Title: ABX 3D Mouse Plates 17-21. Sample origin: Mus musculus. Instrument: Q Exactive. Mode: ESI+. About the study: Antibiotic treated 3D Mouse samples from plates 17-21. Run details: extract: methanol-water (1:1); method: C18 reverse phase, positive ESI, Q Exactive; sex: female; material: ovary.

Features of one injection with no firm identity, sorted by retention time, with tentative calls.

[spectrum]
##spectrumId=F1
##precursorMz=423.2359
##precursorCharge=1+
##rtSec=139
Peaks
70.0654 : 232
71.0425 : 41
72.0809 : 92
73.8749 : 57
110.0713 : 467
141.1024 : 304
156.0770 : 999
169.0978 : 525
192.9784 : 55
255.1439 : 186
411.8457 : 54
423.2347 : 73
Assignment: C19H31N6O5+; most likely C19H30N6O5 as [M+H]+. No structure assigned. Likely class: Polypeptides. (p = 0.87).
Fragment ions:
- 423.2347 C19H31N6O5+ (precursor)
- 169.0978 C8H13N2O2+
- 156.0770 C6H10N3O2+
- 141.1024 C7H13N2O+
- 110.0713 C5H8N3+
- 72.0809 C4H10N+
- 70.0654 C4H8N+
Chance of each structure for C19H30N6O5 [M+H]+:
- CC(NC(=O)C1CCCN1)C(=O)NC(C(=O)NC(Cc1cnc[nH]1)C(=O)O)C(C)C (in silico), p=13%
- CC(N)C(=O)N1CCCC1C(=O)NC(C(=O)NC(Cc1cnc[nH]1)C(=O)O)C(C)C (in silico), p=8%
- something else, p=79%

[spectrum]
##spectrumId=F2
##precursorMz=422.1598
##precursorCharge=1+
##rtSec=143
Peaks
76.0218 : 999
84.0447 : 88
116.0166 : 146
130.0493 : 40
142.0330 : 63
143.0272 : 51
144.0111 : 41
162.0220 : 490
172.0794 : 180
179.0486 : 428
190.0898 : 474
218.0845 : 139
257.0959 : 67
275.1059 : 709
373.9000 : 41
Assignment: By mass alone: 84.0447 C4H6NO+. Candidate ion formulas, none certain: C16H28N3O8S+, score 0.11. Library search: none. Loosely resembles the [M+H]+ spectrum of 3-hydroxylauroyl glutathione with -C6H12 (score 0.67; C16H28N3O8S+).

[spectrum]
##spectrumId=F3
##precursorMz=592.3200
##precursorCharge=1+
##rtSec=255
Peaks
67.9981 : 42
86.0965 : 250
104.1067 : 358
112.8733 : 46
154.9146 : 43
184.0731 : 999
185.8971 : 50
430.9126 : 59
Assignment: Best ion formula, uncertain: C26H52NNaO10P+. Another ion of the same compound would help confirm this. (p = 0.58).
Fragment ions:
- 104.1067 C5H14NO+
- 86.0965 C5H12N+

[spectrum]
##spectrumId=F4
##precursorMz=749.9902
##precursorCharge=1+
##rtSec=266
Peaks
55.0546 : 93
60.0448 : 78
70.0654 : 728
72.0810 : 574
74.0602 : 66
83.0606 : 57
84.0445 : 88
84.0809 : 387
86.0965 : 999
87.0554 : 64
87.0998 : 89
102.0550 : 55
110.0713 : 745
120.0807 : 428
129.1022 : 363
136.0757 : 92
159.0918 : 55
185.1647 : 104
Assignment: By mass alone: 159.0918 C10H11N2+, 136.0757 C8H10NO+, 129.1022 C6H13N2O+, 120.0807 C8H10N+, 110.0713 C5H8N3+, 102.0550 C4H8NO2+, 87.0554 C3H7N2O+, 86.0965 C5H12N+, 84.0809 C5H10N+, 84.0445 C4H6NO+, 83.0606 C4H7N2+, 74.0602 C3H8NO+, 72.0810 C4H10N+, 70.0654 C4H8N+, 60.0448 C2H6NO+, 55.0546 C4H7+. Often a marker: 120.0807 (phenylalanine immonium), 110.0713 (histidine immonium), 86.0965 (leucine or isoleucine immonium); isomers are possible. No formula scored well. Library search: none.

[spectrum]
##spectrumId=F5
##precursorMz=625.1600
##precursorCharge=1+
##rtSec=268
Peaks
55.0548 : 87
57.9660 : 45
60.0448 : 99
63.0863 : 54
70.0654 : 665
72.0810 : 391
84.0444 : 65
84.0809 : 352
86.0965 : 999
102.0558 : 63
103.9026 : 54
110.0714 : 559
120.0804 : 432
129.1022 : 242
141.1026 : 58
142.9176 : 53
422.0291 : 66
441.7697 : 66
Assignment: By mass alone: 141.1026 C7H13N2O+, 129.1022 C6H13N2O+, 120.0804 C8H10N+, 110.0714 C5H8N3+, 86.0965 C5H12N+, 84.0809 C5H10N+, 84.0444 C4H6NO+, 72.0810 C4H10N+, 70.0654 C4H8N+, 60.0448 C2H6NO+. Often a marker: 120.0804 (phenylalanine immonium), 110.0714 (histidine immonium), 86.0965 (leucine or isoleucine immonium); isomers are possible. No formula scored well. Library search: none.

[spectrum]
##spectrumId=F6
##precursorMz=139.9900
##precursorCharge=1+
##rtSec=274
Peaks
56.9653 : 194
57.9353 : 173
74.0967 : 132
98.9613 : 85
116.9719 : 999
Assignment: Likely inorganic or metal-containing ion. (p = 0.80)

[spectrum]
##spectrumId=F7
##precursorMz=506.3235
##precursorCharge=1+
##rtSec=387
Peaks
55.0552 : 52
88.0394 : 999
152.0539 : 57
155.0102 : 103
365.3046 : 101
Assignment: A weak lead: LPE 20:2, C25H48NO7P, [M+H]+. (p = 0.64).
Fragment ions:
- 365.3046 C23H41O3+
- 155.0102 C3H8O5P+
- 88.0394 C3H6NO2+
- 55.0552 C4H7+

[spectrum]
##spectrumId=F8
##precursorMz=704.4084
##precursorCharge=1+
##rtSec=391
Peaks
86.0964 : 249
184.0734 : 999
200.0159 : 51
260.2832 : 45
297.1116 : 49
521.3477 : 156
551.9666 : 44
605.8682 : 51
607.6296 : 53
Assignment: Best ion formula, uncertain: C33H64NNaO11P+. (p = 0.59).
Fragment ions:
- 521.3477 C30H49O7+
- 297.1116 C18H17O4+
- 200.0159 C5H7NNaO6+
- 86.0964 C5H12N+

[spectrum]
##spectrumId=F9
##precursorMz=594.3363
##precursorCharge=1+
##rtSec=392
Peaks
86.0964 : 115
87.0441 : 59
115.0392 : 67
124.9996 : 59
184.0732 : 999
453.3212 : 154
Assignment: By mass alone: 115.0392 C5H7O3+, 87.0441 C4H7O2+, 86.0964 C5H12N+. Candidate ion formulas, none certain: C28H49N3NaO9+, score 0.11. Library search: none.

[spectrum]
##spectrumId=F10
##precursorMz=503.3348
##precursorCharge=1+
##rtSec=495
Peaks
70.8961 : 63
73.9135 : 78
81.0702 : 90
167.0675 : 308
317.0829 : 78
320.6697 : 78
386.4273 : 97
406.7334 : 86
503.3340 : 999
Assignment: Best ion formula, uncertain: C28H48NaO6+.

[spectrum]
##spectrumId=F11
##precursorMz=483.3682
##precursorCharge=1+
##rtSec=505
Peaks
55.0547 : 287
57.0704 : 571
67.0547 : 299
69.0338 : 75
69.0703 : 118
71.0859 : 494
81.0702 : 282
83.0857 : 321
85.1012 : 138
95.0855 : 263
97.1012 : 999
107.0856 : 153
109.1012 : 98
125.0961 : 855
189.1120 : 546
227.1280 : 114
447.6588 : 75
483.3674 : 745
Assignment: Candidate ion formulas, none certain: C28H51O6+, score 0.90. The first would be C28H50O6 as [M+H]+. Under C28H51O6+: fragments: 227.1280 C12H19O4+, 189.1120 C9H17O4+, 125.0961 C8H13O+, 109.1012 C8H13+, 107.0856 C8H11+, 97.1012 C7H13+, 95.0855 C7H11+, 85.1012 C6H13+, 83.0857 C6H11+, 81.0702 C6H9+, 71.0859 C5H11+, 69.0703 C5H9+, 69.0338 C4H5O+, 67.0547 C5H7+, 57.0704 C4H9+, 55.0547 C4H7+. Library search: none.

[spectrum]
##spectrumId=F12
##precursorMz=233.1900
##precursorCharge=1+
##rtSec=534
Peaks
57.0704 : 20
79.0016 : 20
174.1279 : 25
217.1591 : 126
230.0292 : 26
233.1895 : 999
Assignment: C16H25O+; most likely C16H24O as [M+H]+. No structure assigned. (p = 0.76).
Fragment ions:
- 233.1895 C16H25O+ (precursor)
- 217.1591 C15H21O+
- 57.0704 C4H9+

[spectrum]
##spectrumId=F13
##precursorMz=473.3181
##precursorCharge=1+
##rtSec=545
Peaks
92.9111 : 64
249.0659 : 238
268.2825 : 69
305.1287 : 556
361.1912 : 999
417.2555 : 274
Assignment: C29H46O3P+; most likely C29H45O3P as [M+H]+. No structure assigned.

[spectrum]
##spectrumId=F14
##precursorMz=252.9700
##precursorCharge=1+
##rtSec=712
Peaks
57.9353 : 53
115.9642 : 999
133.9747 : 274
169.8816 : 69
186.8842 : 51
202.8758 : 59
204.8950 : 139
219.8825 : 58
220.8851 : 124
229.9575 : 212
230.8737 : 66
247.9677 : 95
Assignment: Likely inorganic or metal-containing ion. (p = 0.80)

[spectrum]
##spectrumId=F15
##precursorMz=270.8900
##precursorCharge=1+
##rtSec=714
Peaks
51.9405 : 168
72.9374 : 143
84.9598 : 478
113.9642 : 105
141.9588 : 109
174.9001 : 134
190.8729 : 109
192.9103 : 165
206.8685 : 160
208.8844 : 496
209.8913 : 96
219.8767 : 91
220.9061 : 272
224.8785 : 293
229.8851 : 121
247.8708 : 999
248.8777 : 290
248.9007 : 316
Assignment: Likely inorganic or metal-containing ion. (p = 0.80)

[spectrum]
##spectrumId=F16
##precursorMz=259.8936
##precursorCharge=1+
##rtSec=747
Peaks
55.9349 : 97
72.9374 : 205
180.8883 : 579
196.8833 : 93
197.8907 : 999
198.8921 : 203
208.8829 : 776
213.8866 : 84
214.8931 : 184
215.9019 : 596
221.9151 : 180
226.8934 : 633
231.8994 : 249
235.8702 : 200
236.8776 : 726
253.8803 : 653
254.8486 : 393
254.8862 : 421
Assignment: Likely inorganic or metal-containing ion. (p = 0.80)

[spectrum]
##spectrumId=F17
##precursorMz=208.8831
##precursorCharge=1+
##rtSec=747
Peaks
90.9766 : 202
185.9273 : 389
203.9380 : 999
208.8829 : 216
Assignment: Likely inorganic or metal-containing ion. (p = 0.80)
